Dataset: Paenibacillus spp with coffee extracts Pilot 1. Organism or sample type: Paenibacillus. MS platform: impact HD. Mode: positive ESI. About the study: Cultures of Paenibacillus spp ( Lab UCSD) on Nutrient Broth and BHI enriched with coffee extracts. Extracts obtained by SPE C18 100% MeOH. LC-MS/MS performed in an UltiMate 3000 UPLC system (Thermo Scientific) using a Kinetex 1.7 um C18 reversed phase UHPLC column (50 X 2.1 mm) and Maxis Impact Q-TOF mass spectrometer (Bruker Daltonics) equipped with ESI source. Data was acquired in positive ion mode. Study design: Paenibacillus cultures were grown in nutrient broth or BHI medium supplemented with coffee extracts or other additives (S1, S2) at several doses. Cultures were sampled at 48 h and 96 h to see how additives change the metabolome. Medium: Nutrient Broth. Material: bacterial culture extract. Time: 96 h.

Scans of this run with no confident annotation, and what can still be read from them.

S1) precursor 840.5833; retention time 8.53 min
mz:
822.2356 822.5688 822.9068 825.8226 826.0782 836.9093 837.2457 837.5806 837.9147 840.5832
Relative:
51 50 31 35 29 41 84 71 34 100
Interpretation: Precursor loses H2O to 822.5688.

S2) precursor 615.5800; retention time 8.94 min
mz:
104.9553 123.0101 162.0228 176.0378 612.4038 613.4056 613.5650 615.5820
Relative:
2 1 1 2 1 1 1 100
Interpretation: Likely inorganic or metal-containing ion. This scan alone may not settle the call. (p = 0.78)

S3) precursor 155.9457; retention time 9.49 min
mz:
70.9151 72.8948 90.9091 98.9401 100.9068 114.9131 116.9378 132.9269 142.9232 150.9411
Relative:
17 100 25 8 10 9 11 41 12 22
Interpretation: Likely inorganic or metal-containing ion. (p = 0.80)

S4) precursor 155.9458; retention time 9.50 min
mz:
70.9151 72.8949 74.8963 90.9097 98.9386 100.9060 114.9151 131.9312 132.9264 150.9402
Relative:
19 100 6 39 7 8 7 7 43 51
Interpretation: Likely inorganic or metal-containing ion. (p = 0.80)

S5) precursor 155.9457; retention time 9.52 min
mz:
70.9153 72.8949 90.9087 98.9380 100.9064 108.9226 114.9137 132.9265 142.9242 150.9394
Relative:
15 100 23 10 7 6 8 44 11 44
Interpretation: Likely inorganic or metal-containing ion. (p = 0.80)

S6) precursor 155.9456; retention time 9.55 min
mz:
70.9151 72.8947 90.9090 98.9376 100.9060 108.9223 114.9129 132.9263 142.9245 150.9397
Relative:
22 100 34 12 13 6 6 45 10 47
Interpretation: Likely inorganic or metal-containing ion. (p = 0.80)

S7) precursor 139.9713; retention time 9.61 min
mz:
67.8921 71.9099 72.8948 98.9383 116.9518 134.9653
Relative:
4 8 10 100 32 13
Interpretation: Likely inorganic or metal-containing ion. (p = 0.80)

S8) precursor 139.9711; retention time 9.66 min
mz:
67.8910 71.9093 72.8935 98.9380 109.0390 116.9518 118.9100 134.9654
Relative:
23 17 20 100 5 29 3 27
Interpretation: Likely inorganic or metal-containing ion. (p = 0.80)
